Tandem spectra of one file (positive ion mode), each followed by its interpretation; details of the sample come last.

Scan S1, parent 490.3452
57.0704   5 <C4H9+>
249.0671   13 <C13H14O3P+>
305.1300   36 <C17H22O3P+>
361.1932   100 <C21H30O3P+>
417.2555   36 <C25H38O3P+ (loss of C4H11N)>
473.3180   23 <C29H46O3P+ (loss of NH3)>
Annotation: Best ion formula, uncertain: C29H49NO3P+. Likely class: Benzene and substituted derivatives. Estimated probability 0.78. Observed at 12.5 min.
Structure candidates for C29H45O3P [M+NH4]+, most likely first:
- bis(2,4-ditert-butylphenyl) methyl phosphite, COP(Oc1ccc(C(C)(C)C)cc1C(C)(C)C)Oc1ccc(C(C)(C)C)cc1C(C)(C)C: 30%
- CC(C)(C)c1ccc(OP(C)(=O)Oc2ccc(C(C)(C)C)cc2C(C)(C)C)c(C(C)(C)C)c1: 11%
- something else: 59%

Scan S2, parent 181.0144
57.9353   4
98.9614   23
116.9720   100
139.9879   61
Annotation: Likely inorganic or metal-containing ion. Estimated probability 0.80. Observed at 10.4 min.

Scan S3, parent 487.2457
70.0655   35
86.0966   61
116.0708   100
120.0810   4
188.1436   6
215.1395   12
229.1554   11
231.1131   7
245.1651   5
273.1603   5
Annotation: Low-mass fragments fit 116.0708 C5H10NO2+, 86.0966 C5H12N+, 70.0655 C4H8N+. Possible markers: 86.0966 (leucine or isoleucine immonium), 70.0655 (proline immonium). Candidate ion formulas, none certain: C26H35N2O7+ (98% of fragment height). Observed at 6.7 min.

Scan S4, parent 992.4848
70.0655   68 <C4H8N+>
84.0449   10 <C4H6NO+>
116.0707   25 <C5H10NO2+>
120.0813   14 <C8H10N+>
136.0760   18 <C8H10NO+>
195.0401   18 <C8H7N2O4+>
212.0666   66 <C8H10N3O4+>
229.0938   32
233.1287   100 <C13H17N2O2+>
261.1236   74 <C14H17N2O3+>
323.0992   27
340.1256   79
376.1871   56
487.1960   19
Annotation: Best ion formula, uncertain: C47H66N11O13+. Estimated probability 0.59. Observed at 6.5 min.

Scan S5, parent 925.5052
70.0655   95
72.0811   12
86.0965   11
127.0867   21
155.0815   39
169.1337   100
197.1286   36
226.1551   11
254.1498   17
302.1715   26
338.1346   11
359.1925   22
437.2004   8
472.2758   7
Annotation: Low-mass fragments fit 169.1337 C9H17N2O+, 155.0815 C7H11N2O2+, 127.0867 C6H11N2O+, 86.0965 C5H12N+, 72.0811 C4H10N+, 70.0655 C4H8N+. Possible markers: 70.0655 (proline immonium). Observed at 5.7 min.

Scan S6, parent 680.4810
57.0704   51 <C4H9+ (piece *C(C)(C)C)>
147.1166   11 <C11H15+>
215.0668   7
225.7688   7
260.8575   7
327.0802   25
383.1403   43 <C22H24O4P+>
439.2049   71 <C26H32O4P+>
457.0042   7
495.2666   100 <C30H40O4P+>
551.3303   30 <C34H48O4P+>
607.3914   24 <C38H56O4P+ (loss of C4H11N)>
647.8808   8
663.4542   10 <C42H64O4P+ (loss of NH3)>
Annotation: Likely Tris(2,4-di-tert-butylphenyl)phosphate, CC(C)(C)c1ccc(OP(=O)(Oc2ccc(C(C)(C)C)cc2C(C)(C)C)Oc2ccc(C(C)(C)C)cc2C(C)(C)C)c(C(C)(C)C)c1 (C42H63O4P, [M+NH4]+). Likely class: Organic phosphoric acids and derivatives. Estimated probability 0.82. Observed at 12.6 min.
Structure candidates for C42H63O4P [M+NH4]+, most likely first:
- Tris(2,4-di-tert-butylphenyl)phosphate, CC(C)(C)c1ccc(OP(=O)(Oc2ccc(C(C)(C)C)cc2C(C)(C)C)Oc2ccc(C(C)(C)C)cc2C(C)(C)C)c(C(C)(C)C)c1: 82%
- something else: 18%

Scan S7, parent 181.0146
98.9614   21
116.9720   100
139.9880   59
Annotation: Likely inorganic or metal-containing ion. Estimated probability 0.80. Observed at 10.7 min.

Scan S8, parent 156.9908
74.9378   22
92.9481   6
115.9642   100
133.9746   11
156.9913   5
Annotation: Likely inorganic or metal-containing ion. Estimated probability 0.80. Observed at 14.0 min.

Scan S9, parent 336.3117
89.0598   69
133.0859   13
151.0966   100 <C6H15O4+>
Annotation: Likely Triethylene Glycol Monododecyl Ether, CCCCCCCCCCCCOCCOCCOCCO or a close isomer (C18H38O4, [M+NH4]+). Likely class: Organooxygen compounds. Estimated probability 0.78. Observed at 11.5 min.
Structure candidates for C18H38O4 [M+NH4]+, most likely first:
- Triethylene Glycol Monododecyl Ether, CCCCCCCCCCCCOCCOCCOCCO: 78%
- 2-[2-(2-dodecan-2-yloxyethoxy)ethoxy]ethanol, CCCCCCCCCCC(C)OCCOCCOCCO: 5%
- 2-[2-(2-dodecan-3-yloxyethoxy)ethoxy]ethanol, CCCCCCCCCC(CC)OCCOCCOCCO: 4%
- something else: 13%

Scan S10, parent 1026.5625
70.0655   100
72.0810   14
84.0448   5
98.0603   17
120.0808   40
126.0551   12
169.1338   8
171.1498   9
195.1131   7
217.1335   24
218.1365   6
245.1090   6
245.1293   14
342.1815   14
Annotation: Low-mass fragments fit 171.1498 C9H19N2O+, 169.1338 C9H17N2O+, 126.0551 C6H8NO2+, 120.0808 C8H10N+, 98.0603 C5H8NO+, 84.0448 C4H6NO+, 72.0810 C4H10N+, 70.0655 C4H8N+. Possible markers: 120.0808 (phenylalanine immonium), 70.0655 (proline immonium). Observed at 6.0 min.

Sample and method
Source: Bacteroides thetaiotaomicron
Instrument: Q Exactive
Preparation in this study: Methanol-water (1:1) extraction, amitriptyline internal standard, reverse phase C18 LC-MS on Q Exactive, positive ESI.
Material: culture supernatant
Method: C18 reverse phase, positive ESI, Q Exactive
Treatment: none (BHI only)
Strain: VPI-5482
Extract: methanol-water (1:1)
Time: 0 h
Dose: 50 uL
Setting: anaerobic
Medium: diluted BHI
Dataset: Bacteroides thetaiotaomicron
Repository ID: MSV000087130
